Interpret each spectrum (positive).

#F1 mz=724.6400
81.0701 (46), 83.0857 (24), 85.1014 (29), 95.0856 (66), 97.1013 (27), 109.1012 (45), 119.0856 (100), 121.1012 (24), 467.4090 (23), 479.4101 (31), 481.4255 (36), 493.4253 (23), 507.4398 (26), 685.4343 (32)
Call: Likely formula C44H82O6 ([M+NH4]+, ion C44H86NO6+). Class: Glycerolipids. Estimated probability 0.85. RT = 9.0 min.
Peaks:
- m/z 507.4398 C32H59O4+
- m/z 493.4253 C31H57O4+
- m/z 481.4255 C30H57O4+
- m/z 479.4101 C30H55O4+
- m/z 467.4090 C29H55O4+
- m/z 119.0856 C9H11+
- m/z 109.1012 C8H13+
- m/z 97.1013 C7H13+
- m/z 95.0856 C7H11+
- m/z 85.1014 C6H13+
- m/z 83.0857 C6H11+
- m/z 81.0701 C6H9+

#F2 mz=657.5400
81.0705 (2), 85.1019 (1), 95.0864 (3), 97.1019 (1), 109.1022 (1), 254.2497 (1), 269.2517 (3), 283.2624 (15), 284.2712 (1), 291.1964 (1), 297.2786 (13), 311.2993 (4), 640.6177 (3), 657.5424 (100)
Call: Low-mass fragments fit 97.1019 C7H13+, 95.0864 C7H11+, 81.0705 C6H9+. RT = 9.1 min

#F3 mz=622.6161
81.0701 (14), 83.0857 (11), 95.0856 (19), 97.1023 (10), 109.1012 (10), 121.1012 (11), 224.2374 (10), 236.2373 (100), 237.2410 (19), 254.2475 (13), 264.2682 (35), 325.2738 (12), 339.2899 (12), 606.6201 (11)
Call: Likely formula C40H79NO3 ([M+H]+, ion C40H80NO3+). Class: Sphingolipids. Estimated probability 0.97. RT = 9.1 min.
Peaks:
- m/z 339.2899 C21H39O3+
- m/z 325.2738 C20H37O3+
- m/z 264.2682 C18H34N+
- m/z 254.2475 C16H32NO+
- m/z 236.2373 C16H30N+
- m/z 224.2374 C15H30N+
- m/z 109.1012 C8H13+
- m/z 95.0856 C7H11+
- m/z 83.0857 C6H11+
- m/z 81.0701 C6H9+

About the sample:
Listed for the study as a whole: Homo sapiens, Propionibacterium acnes
Acquired on: Q Exactive
Preparation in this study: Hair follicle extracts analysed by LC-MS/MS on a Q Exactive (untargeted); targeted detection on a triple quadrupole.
This injection: material: hair follicle extract
Data set: hair follicles propimycin detection
Repository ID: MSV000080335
